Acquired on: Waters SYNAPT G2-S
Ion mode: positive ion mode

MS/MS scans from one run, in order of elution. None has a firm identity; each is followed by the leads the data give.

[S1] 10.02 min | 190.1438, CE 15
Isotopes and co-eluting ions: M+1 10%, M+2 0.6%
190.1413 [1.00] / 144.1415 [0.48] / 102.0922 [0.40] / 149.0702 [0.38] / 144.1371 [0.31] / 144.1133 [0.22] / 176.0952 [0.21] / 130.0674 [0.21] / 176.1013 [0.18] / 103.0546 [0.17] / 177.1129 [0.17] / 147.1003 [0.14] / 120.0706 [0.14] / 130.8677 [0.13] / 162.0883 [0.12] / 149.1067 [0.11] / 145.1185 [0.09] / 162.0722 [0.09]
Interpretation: By mass alone: 144.1133 C6H14N3O+, 102.0922 C5H12NO+. Formula: undetermined. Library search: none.

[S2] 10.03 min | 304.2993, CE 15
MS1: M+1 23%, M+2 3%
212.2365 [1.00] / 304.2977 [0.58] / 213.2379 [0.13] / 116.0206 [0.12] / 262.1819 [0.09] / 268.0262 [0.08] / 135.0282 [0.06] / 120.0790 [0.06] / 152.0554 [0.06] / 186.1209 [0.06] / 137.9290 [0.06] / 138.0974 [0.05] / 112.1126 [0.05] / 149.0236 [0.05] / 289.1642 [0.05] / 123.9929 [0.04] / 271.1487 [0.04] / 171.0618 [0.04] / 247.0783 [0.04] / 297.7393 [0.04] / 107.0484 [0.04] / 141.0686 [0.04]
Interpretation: Ion formula probably C21H38N+.

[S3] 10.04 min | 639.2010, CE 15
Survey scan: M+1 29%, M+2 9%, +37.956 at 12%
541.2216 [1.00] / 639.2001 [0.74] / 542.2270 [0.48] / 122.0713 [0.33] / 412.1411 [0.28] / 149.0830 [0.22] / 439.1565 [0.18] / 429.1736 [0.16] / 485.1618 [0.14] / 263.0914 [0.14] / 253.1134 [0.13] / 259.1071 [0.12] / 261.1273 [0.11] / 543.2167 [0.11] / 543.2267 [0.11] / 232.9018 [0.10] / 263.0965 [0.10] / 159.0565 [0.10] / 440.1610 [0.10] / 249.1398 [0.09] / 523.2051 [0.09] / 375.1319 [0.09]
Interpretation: By mass alone: 122.0713 C6H8N3+. Formula candidates: C36H32N4NaO4S+, score 0.11. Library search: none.

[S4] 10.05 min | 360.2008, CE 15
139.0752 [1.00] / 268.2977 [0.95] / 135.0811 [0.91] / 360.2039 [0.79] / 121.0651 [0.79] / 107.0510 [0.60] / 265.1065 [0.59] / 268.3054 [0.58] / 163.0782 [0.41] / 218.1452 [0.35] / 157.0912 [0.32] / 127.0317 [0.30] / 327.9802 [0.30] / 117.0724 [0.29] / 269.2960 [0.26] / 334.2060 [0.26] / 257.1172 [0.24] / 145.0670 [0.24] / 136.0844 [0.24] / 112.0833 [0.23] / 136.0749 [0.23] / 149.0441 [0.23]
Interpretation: Ion formula probably C17H30NO7+. The spectrum may be mixed.

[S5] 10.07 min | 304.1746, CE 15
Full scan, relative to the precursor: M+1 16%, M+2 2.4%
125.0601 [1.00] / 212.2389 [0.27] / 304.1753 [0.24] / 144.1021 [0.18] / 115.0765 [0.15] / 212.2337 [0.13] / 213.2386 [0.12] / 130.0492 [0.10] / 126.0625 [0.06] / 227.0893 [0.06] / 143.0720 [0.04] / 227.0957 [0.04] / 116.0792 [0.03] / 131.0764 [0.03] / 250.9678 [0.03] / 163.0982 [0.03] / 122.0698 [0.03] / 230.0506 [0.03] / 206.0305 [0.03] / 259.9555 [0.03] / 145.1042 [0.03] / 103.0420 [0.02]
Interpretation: Ion formula probably C15H22N5O2+. The call may need more than this one scan. (p = 0.73).
Peaks: m/z 304.1753 C15H22N5O2+ (precursor); m/z 144.1021 C7H14NO2+; m/z 125.0601 C7H9O2+; m/z 115.0765 C6H11O2+
Structure candidates for C15H21N5O2 [M+H]+, most likely first: N=C(N)NCCCC1NC(=O)C(Cc2ccccc2)NC1=O, p=0.39; none of these, p=0.61

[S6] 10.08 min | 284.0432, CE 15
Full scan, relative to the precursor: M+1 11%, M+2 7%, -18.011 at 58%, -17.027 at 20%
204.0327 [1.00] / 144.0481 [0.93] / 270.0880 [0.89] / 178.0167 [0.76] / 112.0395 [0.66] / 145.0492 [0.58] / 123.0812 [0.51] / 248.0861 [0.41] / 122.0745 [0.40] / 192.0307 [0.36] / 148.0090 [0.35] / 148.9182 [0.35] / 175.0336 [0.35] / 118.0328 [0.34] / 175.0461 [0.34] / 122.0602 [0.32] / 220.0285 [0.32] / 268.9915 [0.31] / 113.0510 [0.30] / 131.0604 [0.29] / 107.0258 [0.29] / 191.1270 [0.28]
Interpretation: Losses from the precursor: CH2O2 + H2O to 220.0285. By mass alone: 131.0604 C8H7N2+, 123.0812 C8H11O+, 122.0602 C7H8NO+, 112.0395 C5H6NO2+. Formula: undetermined. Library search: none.

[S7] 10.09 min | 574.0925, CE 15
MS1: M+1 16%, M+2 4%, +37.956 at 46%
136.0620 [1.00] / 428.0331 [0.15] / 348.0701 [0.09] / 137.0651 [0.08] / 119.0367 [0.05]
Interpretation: C16H26N5O14P2+; most likely C16H25N5O14P2 as [M+H]+. No structure assigned. (p = 0.98).
Peaks: m/z 136.0620 C5H6N5+
Structure candidates for C16H25N5O14P2 [M+H]+, most likely first: CC1OC(OP(=O)(O)OP(=O)(O)OCC2OC(n3cnc4c(N)ncnc43)C(O)C2O)C(O)C(O)C1O, p=0.17; CC(OP(=O)(OCC1OC(n2cnc3c(N)ncnc32)C(O)C1O)OP(=O)(O)O)C(O)C(O)C(O)C=O, p=0.04; none of these, p=0.79

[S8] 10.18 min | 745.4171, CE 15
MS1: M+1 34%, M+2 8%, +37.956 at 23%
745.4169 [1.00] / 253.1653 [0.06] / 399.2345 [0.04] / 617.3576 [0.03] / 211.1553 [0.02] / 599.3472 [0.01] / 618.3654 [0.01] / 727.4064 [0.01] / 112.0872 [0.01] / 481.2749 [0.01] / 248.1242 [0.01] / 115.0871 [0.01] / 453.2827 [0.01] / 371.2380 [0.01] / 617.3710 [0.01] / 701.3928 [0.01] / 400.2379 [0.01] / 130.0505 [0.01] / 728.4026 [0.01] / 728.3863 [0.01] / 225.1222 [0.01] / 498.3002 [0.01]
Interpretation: By mass alone: 130.0505 C5H8NO3+, 115.0871 C5H11N2O+, 112.0872 C5H10N3+. Formula candidates: C31H57N10O11+, score 0.09. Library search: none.

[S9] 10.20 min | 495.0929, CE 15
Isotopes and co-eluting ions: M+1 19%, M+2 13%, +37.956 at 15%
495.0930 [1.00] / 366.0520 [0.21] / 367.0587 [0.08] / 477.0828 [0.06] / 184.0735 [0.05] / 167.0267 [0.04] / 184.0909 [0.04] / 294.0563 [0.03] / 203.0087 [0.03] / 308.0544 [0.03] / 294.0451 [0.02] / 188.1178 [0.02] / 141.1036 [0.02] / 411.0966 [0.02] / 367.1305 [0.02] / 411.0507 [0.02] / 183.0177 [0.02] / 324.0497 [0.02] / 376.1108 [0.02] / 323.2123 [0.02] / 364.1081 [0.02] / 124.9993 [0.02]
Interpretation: [M+K]+ of C18H24N4O8S; a weak lead is acetaminophen glutathione conjugate, CC(=O)Nc1ccc(O)c(SCC(NC(=O)CCC(N)C(=O)O)C(=O)NCC(=O)O)c1 or something close to it. This ion alone may not settle the call. (p = 0.56).
Peaks: m/z 495.0930 C18H24KN4O8S+ (precursor); m/z 411.0966 C16H19N4O7S+ loss of C2H5KO; m/z 411.0507 C16H20KO8S+ loss of C2H4N4; m/z 366.0520 C13H17KN3O5S+; m/z 364.1081 C14H22NO8S+; m/z 294.0563 C12H17KNO3S+; m/z 188.1178 C11H14N3+; m/z 184.0909 C8H14N3S+; m/z 184.0735 C7H15KNO2+; m/z 167.0267 C10H8K+

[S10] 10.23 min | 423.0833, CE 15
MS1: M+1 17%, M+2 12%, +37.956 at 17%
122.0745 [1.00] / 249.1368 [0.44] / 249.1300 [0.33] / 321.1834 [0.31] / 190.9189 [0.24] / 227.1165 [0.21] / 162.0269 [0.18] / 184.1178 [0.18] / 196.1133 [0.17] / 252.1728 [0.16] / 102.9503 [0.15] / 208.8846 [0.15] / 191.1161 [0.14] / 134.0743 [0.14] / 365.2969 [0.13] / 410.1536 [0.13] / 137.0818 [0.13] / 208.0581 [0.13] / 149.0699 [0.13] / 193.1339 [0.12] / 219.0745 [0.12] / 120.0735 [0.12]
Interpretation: Composition C14H20KN6O5S+; not identified further. This ion alone may not settle the call.

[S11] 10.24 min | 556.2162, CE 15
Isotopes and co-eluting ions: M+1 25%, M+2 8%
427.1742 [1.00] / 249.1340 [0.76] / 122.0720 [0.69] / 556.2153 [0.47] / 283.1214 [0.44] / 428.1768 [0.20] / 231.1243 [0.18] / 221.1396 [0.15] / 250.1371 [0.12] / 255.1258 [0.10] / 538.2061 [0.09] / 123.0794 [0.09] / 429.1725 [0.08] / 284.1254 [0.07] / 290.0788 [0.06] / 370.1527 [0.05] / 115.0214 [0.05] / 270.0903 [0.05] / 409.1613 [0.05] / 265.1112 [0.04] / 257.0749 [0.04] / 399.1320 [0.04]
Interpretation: C22H34N7O8S+; most likely C22H33N7O8S as [M+H]+. No structure assigned. (p = 0.78).
Peaks: m/z 556.2153 C22H34N7O8S+ (precursor); m/z 427.1742 C20H23N6O5+; m/z 283.1214 C11H23O6S+; m/z 231.1243 C12H15N4O+; m/z 122.0720 C6H8N3+; m/z 115.0214 C5H7OS+
Structure candidates for C22H33N7O8S [M+H]+, most likely first: CC(=C(CCO)SCC(NC(=O)CCC(N)C(=O)O)C(=O)NCC(=O)O)N(C=O)Cc1cnc(C)nc1N (in silico), p=0.13; none of these, p=0.87

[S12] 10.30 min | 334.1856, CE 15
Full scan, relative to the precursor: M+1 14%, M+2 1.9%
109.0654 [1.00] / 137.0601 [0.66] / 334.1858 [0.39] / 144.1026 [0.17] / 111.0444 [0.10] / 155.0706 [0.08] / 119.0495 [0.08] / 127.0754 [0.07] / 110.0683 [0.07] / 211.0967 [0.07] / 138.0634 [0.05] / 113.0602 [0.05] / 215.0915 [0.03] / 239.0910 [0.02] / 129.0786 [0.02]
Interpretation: A weak lead: CAR 8:1;O3, C15H27NO7, [M+H]+. (p = 0.66).
Peaks: m/z 334.1858 C15H28NO7+ (precursor); m/z 155.0706 C8H11O3+; m/z 144.1026 C7H14NO2+; m/z 137.0601 C8H9O2+; m/z 127.0754 C7H11O2+; m/z 119.0495 C8H7O+; m/z 113.0602 C6H9O2+; m/z 111.0444 C6H7O2+; m/z 109.0654 C7H9O+

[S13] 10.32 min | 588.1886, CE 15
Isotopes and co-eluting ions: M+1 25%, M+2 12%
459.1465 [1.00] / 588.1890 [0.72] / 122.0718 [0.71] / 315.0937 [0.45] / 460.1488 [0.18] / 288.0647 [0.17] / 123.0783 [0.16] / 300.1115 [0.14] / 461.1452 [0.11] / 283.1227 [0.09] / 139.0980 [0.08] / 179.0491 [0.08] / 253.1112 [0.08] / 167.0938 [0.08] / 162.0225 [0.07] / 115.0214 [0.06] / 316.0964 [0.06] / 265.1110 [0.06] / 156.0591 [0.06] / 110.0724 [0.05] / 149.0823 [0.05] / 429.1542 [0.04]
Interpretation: C22H34N7O8S2+; most likely C22H33N7O8S2 as [M+H]+. No structure assigned. (p = 0.87).
Peaks: m/z 588.1890 C22H34N7O8S2+ (precursor); m/z 459.1465 C20H23N6O5S+; m/z 300.1115 C10H22NO7S+; m/z 265.1110 C11H21O5S+; m/z 167.0938 C7H11N4O+; m/z 162.0225 C5H8NO3S+; m/z 156.0591 C6H10N3S+; m/z 149.0823 C7H9N4+; m/z 139.0980 C6H11N4+; m/z 122.0718 C6H8N3+; m/z 115.0214 C5H7OS+
Structure candidates for C22H33N7O8S2 [M+H]+, most likely first: CC(=C(CCO)SSCC(NC(=O)CCC(N)C(=O)O)C(=O)NCC(=O)O)N(C=O)Cc1cnc(C)nc1N (in silico), p=0.15; none of these, p=0.85

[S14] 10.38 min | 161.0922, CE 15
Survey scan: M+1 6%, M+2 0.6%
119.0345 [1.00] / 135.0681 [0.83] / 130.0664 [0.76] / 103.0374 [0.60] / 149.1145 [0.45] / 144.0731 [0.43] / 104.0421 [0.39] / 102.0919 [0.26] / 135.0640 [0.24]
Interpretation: Ion formula probably C6H13N2O3+. A better scan would help confirm this. Some main peaks are unassigned, so the spectrum may be mixed.

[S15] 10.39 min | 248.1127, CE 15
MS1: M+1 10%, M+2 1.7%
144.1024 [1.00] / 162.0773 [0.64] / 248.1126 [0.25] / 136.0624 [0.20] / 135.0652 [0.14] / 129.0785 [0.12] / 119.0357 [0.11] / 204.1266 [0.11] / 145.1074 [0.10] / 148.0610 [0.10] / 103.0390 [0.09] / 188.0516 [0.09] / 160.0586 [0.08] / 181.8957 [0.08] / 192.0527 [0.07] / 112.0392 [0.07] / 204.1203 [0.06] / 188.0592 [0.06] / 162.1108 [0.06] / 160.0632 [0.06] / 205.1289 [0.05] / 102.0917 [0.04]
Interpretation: Ion formula probably C10H18NO6+. A better scan would help confirm this. (p = 0.83).
Peaks: m/z 248.1126 C10H18NO6+ (precursor); m/z 162.0773 C6H12NO4+ loss of C4H6O2; m/z 148.0610 C5H10NO4+; m/z 144.1024 C7H14NO2+; m/z 135.0652 C5H11O4+; m/z 112.0392 C5H6NO2+; m/z 103.0390 C4H7O3+; m/z 102.0917 C5H12NO+
Structure candidates for C10H17NO6 [M+H]+, most likely first: Malonylcarnitine, C[N+](C)(C)CC(CC(=O)[O-])OC(=O)CC(=O)O, p=0.14; 4-(2-carboxyacetyl)oxy-2-(propylamino)butanoic acid, CCCNC(CCOC(=O)CC(=O)O)C(=O)O, p=0.03; none of these, p=0.83

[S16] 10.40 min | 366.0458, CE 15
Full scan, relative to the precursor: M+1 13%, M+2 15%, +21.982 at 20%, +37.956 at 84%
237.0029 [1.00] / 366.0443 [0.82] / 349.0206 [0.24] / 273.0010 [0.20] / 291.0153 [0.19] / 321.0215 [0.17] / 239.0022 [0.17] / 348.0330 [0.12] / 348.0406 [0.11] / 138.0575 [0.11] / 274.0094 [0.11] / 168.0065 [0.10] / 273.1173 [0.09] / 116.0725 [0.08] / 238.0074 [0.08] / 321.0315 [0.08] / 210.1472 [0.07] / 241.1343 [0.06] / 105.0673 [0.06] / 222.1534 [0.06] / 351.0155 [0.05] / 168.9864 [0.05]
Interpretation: Losses from the precursor: NH3 to 349.0206, C2H5NO2 to 291.0153. Formula: undetermined. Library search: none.

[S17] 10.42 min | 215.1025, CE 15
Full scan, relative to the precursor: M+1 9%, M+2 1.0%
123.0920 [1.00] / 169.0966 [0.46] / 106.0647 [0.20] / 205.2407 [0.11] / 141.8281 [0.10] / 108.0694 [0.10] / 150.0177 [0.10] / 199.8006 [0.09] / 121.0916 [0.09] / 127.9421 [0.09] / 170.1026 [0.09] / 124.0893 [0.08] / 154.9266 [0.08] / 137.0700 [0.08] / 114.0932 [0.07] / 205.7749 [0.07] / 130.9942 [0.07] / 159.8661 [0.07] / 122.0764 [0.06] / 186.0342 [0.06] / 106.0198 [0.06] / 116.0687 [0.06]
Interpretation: Ion formula probably C9H15N2O4+. (p = 0.53).
Peaks: m/z 169.0966 C8H13N2O2+ loss of CH2O2; m/z 123.0920 C7H11N2+ loss of C2H4O4; m/z 106.0647 C7H8N+

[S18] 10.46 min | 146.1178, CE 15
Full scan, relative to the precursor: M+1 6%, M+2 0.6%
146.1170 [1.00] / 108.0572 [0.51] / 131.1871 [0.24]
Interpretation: Ion formula probably C7H16NO2+. A better scan would help confirm this.

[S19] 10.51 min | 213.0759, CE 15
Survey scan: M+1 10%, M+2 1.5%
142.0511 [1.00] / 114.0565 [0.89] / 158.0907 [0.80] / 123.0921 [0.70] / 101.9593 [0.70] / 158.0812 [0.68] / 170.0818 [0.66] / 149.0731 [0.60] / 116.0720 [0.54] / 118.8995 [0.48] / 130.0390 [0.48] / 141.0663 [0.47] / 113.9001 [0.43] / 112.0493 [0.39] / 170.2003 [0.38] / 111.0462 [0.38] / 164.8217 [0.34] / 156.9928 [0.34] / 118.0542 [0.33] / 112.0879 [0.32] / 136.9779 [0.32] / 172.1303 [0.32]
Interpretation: By mass alone: 141.0663 C6H9N2O2+. Formula: undetermined. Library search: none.

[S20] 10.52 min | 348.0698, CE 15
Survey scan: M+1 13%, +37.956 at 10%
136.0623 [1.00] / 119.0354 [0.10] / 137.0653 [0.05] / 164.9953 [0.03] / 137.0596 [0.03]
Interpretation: Likely adenosine 5'-monophosphate, Nc1ncnc2c1ncn2C1OC(COP(=O)(O)O)C(O)C1O or a close isomer (C10H14N5O7P, [M+H]+). (p = 0.84).
Peaks: m/z 136.0623 C5H6N5+; m/z 119.0354 C5H3N4+
Structure candidates for C10H14N5O7P [M+H]+, most likely first: adenosine 5'-monophosphate, Nc1ncnc2c1ncn2C1OC(COP(=O)(O)O)C(O)C1O, p=0.30; 3'-AMP, Nc1ncnc2c1ncn2C1OC(CO)C(OP(=O)(O)O)C1O, p=0.05; 2'-Adenylic acid, Nc1ncnc2c1ncn2C1OC(CO)C(O)C1OP(=O)(O)O, p=0.04; none of these, p=0.61

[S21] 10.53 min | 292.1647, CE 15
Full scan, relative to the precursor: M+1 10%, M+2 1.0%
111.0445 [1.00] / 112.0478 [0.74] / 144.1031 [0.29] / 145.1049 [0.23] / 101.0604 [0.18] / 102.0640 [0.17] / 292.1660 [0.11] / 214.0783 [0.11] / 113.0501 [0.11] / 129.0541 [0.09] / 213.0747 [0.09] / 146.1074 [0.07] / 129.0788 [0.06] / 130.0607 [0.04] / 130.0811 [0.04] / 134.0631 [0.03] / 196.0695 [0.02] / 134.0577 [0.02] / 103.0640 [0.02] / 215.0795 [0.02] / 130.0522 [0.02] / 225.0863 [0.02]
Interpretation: Ion formula probably C15H22N3O3+. (p = 0.51).
Peaks: m/z 292.1660 C15H22N3O3+ (precursor); m/z 144.1031 C7H14NO2+; m/z 130.0607 C4H8N3O2+; m/z 129.0541 C6H9O3+; m/z 111.0445 C6H7O2+; m/z 101.0604 C5H9O2+

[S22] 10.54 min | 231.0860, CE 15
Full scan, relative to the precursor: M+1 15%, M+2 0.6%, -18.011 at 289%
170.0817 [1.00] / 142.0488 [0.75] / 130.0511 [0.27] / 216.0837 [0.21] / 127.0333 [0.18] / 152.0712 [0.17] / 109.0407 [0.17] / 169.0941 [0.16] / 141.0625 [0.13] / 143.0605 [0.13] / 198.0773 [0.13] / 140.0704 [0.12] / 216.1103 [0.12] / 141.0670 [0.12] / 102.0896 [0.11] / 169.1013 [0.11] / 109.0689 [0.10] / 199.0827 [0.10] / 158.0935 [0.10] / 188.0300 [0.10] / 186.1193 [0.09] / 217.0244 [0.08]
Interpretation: By mass alone: 170.0817 C8H12NO3+, 152.0712 C8H10NO2+, 143.0605 C9H7N2+. Formula: undetermined. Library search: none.
